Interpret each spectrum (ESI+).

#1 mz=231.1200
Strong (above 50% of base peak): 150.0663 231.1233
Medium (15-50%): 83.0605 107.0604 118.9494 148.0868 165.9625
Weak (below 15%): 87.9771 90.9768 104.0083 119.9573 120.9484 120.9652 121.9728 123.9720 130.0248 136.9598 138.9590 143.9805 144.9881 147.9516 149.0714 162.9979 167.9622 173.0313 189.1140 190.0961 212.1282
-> Small ions: 107.0604 C6H7N2+, 83.0605 C4H7N2+. Formula: undetermined. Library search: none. It comes off at 438 s.

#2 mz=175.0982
Strong (above 50% of base peak): 175.0980 [C9H11N4+ precursor]
Medium (15-50%): 107.9667 133.0764 [C8H9N2+ (loss of CH2N2)] 134.0713 [C7H8N3+ (loss of C2H3N)] 151.9407 158.0710 [C9H8N3+ (loss of NH3)]
Weak (below 15%): 89.9926 90.9765 92.9038 93.0446 [C5H5N2+ (loss of C4H6N2)] 94.0647 [C6H8N+ (loss of C3H3N3)] 107.0604 [C6H7N2+ (loss of C3H4N2)] 110.0597 129.1089 132.0663 132.0809 133.0370 133.9301 135.0547 135.0659 [C6H7N4+ (loss of C3H4)] 135.0773 135.0913 [C8H11N2+ (loss of CN2)] 136.0994 146.0684 147.0918 148.0868 [C8H10N3+ (loss of HCN)] 159.0662 [C8H7N4+ (loss of CH4)] 169.9521
-> Ion formula probably C9H11N4+. Confidence 0.58. It comes off at 438 s.

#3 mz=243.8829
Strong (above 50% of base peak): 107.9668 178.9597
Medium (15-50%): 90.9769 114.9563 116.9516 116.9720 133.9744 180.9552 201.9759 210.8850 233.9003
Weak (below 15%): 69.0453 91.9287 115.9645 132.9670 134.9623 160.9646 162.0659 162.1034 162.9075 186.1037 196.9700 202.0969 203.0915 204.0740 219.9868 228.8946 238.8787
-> Reads as inorganic or metal-containing ion. Confidence 0.80. It comes off at 439 s.

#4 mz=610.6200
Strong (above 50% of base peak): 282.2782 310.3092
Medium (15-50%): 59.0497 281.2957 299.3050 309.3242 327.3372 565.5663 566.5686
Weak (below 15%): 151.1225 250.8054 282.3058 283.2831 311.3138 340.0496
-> Small ions: 59.0497 C3H7O+. Formula candidates: C38H80N3O2+ (65% of fragment height). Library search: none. It comes off at 439 s.

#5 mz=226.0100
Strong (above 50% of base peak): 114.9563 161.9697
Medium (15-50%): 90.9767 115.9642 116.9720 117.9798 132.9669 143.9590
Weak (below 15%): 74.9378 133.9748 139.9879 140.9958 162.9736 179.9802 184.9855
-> Reads as inorganic or metal-containing ion. Confidence 0.80. It comes off at 441 s.

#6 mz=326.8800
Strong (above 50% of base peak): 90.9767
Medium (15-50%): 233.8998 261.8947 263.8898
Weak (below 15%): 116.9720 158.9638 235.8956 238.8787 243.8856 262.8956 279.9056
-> Reads as inorganic or metal-containing ion. Confidence 0.80. It comes off at 442 s.

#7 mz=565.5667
Strong (above 50% of base peak): 282.2782 [C18H36NO+] 310.3091 [C20H40NO+]
Medium (15-50%): 281.2946 [C18H37N2+] 283.2822 299.3050 [C18H39N2O+] 309.3258 [C20H41N2+] 311.3132 327.3369 [C20H43N2O+]
Weak (below 15%): 328.3408 565.5660 [C36H73N2O2+ precursor]
-> [M+H]+ of C36H72N2O2; probably N-[2-(hexadecanoylamino)ethyl]octadecanamide, CCCCCCCCCCCCCCCCCC(=O)NCCNC(=O)CCCCCCCCCCCCCCC or a near isomer. Class: Fatty Acyls. Confidence 0.73. It comes off at 442 s.
Candidates for C36H72N2O2 [M+H]+, with the chance of each: N-[2-(hexadecanoylamino)ethyl]octadecanamide, CCCCCCCCCCCCCCCCCC(=O)NCCNC(=O)CCCCCCCCCCCCCCC 73% | not listed 27%

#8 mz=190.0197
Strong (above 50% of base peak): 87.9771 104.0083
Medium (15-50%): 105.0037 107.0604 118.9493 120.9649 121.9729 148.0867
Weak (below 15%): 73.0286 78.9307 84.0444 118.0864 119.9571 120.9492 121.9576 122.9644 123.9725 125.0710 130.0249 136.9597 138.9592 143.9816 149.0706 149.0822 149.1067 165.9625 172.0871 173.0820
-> Formula: undetermined. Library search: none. It comes off at 444 s.

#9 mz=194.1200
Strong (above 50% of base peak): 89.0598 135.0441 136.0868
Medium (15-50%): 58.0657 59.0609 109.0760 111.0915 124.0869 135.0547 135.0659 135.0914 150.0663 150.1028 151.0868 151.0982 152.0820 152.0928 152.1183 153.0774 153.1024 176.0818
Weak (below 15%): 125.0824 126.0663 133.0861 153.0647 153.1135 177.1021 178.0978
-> Small ions: 89.0598 C4H9O2+, 58.0657 C3H8N+. Possible markers: 89.0598 (polyethylene glycol unit). Formula: undetermined. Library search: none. It comes off at 444 s.

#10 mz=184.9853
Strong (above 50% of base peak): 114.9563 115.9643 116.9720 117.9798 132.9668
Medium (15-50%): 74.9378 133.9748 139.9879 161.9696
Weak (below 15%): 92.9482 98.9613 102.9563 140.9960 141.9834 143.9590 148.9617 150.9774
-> Reads as inorganic or metal-containing ion. Confidence 0.80. It comes off at 446 s.

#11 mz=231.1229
Strong (above 50% of base peak): 150.0663 [C7H8N3O+ (loss of C5H7N)] 231.1232 [C12H15N4O+ precursor]
Medium (15-50%): 83.0606 [C4H7N2+] 90.9767 104.0082 107.0604 [C6H7N2+] 148.0871 [C8H10N3+ (loss of C4H5NO)] 149.0712 [C8H9N2O+ (loss of C4H6N2)] 162.9980 165.9626 190.0966 [C10H12N3O+ (loss of C2H3N)]
Weak (below 15%): 87.9771 118.9495 119.9565 120.9484 120.9645 121.9728 123.9720 130.0242 136.9596 138.9587 147.9514 149.0821 [C7H9N4+ (loss of C5H6O)] 167.9617 173.0297 189.1136 [C10H13N4+ (loss of C2H2O)] 212.1290
-> Ion formula probably C12H15N4O+. The call may need more than this one scan. Confidence 0.79. It comes off at 448 s.

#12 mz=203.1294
Strong (above 50% of base peak): 203.1293 [C11H15N4+ precursor]
Medium (15-50%): 90.9766 121.0761 [C7H9N2+ (loss of C4H6N2)] 122.0717 [C6H8N3+ (loss of C5H7N)] 162.1023 [C9H12N3+ (loss of C2H3N)] 162.9977 163.0980 [C8H11N4+ (loss of C3H4)] 186.1024 [C11H12N3+ (loss of NH3)] 187.0984 [C10H11N4+ (loss of CH4)]
Weak (below 15%): 59.0611 [C2H7N2+] 114.9563 116.9515 134.9625 146.0711 [C8H8N3+ (loss of C3H7N)] 160.0867 [C9H10N3+ (loss of C2H5N)] 161.0700 161.0822 [C8H9N4+ (loss of C3H6)] 161.1074 [C10H13N2+ (loss of CH2N2)] 162.0424 163.0861 163.1104 [C9H13N3+•] 163.1235 [C10H15N2+ (loss of CN2)] 174.1020 [C10H12N3+ (loss of CH3N)] 176.1186 [C10H14N3+ (loss of HCN)] 178.9599 180.9551 181.0044 185.1070
-> Ion formula probably C11H15N4+. This scan alone may not settle the call. Confidence 0.87. It comes off at 451 s.

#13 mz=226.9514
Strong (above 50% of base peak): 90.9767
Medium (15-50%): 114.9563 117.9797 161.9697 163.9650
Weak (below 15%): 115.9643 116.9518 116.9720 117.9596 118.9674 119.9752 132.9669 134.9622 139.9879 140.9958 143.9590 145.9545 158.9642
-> Reads as inorganic or metal-containing ion. Confidence 0.80. It comes off at 452 s.

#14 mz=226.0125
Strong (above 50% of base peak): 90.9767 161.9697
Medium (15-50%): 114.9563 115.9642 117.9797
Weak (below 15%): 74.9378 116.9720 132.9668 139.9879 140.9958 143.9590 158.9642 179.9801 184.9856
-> Reads as inorganic or metal-containing ion. Confidence 0.80. It comes off at 453 s.

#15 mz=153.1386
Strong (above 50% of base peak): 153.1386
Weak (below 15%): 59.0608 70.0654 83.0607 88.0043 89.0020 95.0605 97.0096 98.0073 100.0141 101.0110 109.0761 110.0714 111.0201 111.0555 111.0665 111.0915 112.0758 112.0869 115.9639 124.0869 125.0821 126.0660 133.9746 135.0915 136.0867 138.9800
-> Ion formula probably C9H17N2+. The call may need more than this one scan. It comes off at 454 s.

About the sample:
Source: Mus musculus
Acquired on: Q Exactive
Preparation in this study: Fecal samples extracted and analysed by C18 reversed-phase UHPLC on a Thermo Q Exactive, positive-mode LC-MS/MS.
Run details: material: feces; time: day 4 of sleep disruption; medium: regular chow diet; method: C18 RP UHPLC, Q Exactive, positive mode; latitude and longitude as deposited: 42.06 N, 87.67 W; treatment: control (no sleep disruption); strain: C57BL/6N
Dataset: ONR MouseStudy
